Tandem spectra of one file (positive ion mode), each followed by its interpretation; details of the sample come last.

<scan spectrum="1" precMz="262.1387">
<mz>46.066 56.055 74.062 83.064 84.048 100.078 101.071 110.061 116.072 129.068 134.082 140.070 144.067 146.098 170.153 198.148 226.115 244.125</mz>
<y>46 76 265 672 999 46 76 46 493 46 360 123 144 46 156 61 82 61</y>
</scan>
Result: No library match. No formula scored well. Small ions: 144.067 C6H10NO3+, 134.082 C5H12NO3+, 101.071 C4H9N2O+. Elutes at 2.5 min.

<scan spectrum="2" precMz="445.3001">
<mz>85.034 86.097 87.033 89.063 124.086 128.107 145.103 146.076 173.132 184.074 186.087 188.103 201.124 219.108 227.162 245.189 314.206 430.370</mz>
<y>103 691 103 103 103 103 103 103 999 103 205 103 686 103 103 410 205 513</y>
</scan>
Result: Ion formula probably C21H41N4O6+. The call may need more than this one scan. Elutes at 2.5 min.

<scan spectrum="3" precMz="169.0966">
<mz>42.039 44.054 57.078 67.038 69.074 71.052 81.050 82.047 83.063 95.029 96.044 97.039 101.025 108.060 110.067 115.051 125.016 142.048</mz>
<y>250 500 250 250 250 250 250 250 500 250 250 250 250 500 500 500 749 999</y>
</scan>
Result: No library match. No formula scored well. Elutes at 2.5 min.

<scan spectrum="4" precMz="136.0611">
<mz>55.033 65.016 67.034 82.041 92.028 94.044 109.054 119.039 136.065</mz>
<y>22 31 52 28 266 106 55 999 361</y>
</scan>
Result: Ion formula probably C5H6N5+. The call may need more than this one scan. Much of the strong signal is not assigned to this ion. Elutes at 2.5 min.

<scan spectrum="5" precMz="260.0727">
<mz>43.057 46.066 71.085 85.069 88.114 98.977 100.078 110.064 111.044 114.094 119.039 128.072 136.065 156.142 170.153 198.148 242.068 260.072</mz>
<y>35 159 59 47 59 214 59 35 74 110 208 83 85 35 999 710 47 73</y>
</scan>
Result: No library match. No formula scored well. Small ions: 100.078 C5H10NO+, 46.066 C2H8N+. Elutes at 2.5 min.

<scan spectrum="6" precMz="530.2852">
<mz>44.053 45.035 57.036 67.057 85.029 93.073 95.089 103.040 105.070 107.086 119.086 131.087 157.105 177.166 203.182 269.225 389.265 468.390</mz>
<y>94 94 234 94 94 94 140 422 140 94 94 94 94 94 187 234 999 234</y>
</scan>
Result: Ion formula probably C26H45NO8P+. Elutes at 2.5 min.
Assigned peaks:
45.035 C2H5O+
85.029 C4H5O2+
103.040 C4H7O3+
105.070 C8H9+
107.086 C8H11+
119.086 C9H11+
131.087 C10H11+
177.166 C13H21+
203.182 C15H23+

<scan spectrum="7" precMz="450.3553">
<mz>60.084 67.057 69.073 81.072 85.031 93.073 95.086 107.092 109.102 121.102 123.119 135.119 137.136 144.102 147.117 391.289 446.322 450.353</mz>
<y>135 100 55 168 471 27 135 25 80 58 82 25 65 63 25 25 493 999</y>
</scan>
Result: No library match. No formula scored well. Small ions: 123.119 C9H15+, 109.102 C8H13+, 95.086 C7H11+, 81.072 C6H9+. Elutes at 2.5 min.

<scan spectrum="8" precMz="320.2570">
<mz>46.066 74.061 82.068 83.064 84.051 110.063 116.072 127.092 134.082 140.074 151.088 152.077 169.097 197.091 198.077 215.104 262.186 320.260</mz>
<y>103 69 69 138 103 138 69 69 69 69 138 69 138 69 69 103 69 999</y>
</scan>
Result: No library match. No formula scored well. Small ions: 134.082 C5H12NO3+, 116.072 C5H10NO2+, 74.061 C3H8NO+, 46.066 C2H8N+. Elutes at 2.5 min.

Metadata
Organism: Haliotis discus hannai
MS platform: ABI Sciex 5600 TripleTOF
Method: positive ion mode, HILIC
Acclimation: 30 °C for 62 days
Treatment: 31 °C acute heat for 3 hours
Material: hepatopancreas
Run details: heat exposure: group H exposure to 31°C for 3hours; chromatography: HILIC; Acquity UPLC BEH Amide (100 x 2.1mm, 1.7µm)
Project: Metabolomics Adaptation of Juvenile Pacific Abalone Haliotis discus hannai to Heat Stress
